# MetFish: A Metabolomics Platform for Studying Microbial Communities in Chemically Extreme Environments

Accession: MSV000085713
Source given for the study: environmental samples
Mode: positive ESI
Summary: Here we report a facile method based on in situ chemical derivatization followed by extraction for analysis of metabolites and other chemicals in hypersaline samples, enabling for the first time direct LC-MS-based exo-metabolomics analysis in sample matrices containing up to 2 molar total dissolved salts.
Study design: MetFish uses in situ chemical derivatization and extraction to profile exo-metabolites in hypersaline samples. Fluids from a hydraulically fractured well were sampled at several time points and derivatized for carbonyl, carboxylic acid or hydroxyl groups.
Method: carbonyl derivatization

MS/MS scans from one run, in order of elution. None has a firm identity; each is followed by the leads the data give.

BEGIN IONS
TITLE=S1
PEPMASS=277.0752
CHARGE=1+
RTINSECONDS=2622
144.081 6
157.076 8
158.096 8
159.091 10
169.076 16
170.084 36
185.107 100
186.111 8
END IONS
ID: Reads as calcium adduct ion (CaC14H13N4+). Estimated probability 0.53.

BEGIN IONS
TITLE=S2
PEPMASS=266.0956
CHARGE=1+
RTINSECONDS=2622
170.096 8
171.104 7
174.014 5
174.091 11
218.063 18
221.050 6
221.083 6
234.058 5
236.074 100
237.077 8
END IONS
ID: Reads as metal adduct ion. Estimated probability 0.78.

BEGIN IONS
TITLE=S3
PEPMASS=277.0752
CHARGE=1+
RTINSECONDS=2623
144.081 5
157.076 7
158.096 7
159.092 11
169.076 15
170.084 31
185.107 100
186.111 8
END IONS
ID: Reads as calcium adduct ion (CaC14H13N4+). Estimated probability 0.53.

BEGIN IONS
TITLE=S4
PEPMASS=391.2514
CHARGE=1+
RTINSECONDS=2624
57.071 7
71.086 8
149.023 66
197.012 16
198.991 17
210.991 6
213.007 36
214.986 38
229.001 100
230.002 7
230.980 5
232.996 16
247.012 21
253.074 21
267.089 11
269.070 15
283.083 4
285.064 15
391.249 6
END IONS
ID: Ion formula probably C20H39O5S+. The call may need more than this one scan. Some main peaks are unassigned, so the spectrum may be mixed.

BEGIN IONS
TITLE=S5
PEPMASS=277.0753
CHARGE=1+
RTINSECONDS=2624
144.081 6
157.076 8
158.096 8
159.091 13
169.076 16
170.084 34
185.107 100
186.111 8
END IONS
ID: Reads as calcium adduct ion (CaC14H13N4+). Estimated probability 0.53.

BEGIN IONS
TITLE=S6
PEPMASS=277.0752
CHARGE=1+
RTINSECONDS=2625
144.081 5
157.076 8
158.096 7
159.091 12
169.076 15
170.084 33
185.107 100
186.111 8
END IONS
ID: Reads as calcium adduct ion (CaC14H13N4+). Estimated probability 0.53.

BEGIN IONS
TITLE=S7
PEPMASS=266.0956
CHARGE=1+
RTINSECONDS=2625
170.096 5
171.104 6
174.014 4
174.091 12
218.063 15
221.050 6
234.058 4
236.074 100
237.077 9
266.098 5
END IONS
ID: Reads as metal adduct ion. Estimated probability 0.78.

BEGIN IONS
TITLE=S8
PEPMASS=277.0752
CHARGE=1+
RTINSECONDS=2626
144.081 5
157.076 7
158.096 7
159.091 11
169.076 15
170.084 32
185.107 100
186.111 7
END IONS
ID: Reads as calcium adduct ion (CaC14H13N4+). Estimated probability 0.53.

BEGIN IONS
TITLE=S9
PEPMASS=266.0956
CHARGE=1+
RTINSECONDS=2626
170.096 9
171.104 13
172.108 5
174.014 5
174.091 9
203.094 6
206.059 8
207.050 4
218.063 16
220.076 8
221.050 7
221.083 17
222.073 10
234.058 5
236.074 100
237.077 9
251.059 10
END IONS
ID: Reads as metal adduct ion. Estimated probability 0.78.

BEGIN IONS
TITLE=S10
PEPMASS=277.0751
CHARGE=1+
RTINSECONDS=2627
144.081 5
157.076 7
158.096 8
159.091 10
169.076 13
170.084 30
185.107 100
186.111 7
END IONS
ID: Reads as calcium adduct ion (CaC14H13N4+). Estimated probability 0.53.

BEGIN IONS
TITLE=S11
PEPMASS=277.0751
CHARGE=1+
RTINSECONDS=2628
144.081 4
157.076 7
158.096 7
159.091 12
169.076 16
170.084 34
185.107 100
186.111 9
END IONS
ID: Reads as calcium adduct ion (CaC14H13N4+). Estimated probability 0.53.

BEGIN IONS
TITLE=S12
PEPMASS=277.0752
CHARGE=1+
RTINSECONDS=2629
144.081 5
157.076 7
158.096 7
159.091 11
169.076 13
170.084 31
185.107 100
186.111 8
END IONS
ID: Reads as calcium adduct ion (CaC14H13N4+). Estimated probability 0.53.

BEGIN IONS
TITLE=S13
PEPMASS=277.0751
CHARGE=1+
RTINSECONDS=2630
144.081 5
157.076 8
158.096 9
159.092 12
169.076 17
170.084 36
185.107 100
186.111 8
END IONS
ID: Reads as calcium adduct ion (CaC14H13N4+). Estimated probability 0.53.

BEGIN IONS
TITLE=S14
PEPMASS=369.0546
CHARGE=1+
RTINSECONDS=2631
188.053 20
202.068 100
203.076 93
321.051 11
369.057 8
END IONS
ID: Ion C19H17N2S3+, likely [M+H]+ of C19H16N2S3; structure open. Estimated probability 0.77.
Peak assignments: 188.053 = C11H10NS+ | 202.068 = C12H12NS+ | 321.051 = C18H13N2S2+ (CH4S lost) | 369.057 = C19H17N2S3+ (precursor)

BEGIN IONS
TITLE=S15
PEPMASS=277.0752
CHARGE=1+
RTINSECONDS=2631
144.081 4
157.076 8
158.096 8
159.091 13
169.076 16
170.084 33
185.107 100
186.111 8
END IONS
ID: Reads as calcium adduct ion (CaC14H13N4+). Estimated probability 0.53.

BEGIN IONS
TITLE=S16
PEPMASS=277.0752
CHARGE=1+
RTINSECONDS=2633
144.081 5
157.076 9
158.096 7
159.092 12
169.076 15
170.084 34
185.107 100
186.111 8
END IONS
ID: Reads as calcium adduct ion (CaC14H13N4+). Estimated probability 0.53.

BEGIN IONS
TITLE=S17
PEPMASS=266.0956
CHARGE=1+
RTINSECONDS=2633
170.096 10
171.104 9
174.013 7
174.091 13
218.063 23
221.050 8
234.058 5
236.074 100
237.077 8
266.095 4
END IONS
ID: Reads as metal adduct ion. Estimated probability 0.78.

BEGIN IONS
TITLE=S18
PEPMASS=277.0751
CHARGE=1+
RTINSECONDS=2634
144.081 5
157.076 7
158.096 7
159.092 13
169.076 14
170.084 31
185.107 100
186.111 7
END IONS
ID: Reads as calcium adduct ion (CaC14H13N4+). Estimated probability 0.53.

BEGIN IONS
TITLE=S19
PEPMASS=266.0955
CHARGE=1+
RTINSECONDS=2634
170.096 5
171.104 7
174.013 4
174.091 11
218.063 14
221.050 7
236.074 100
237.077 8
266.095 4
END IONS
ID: Reads as metal adduct ion. Estimated probability 0.78.
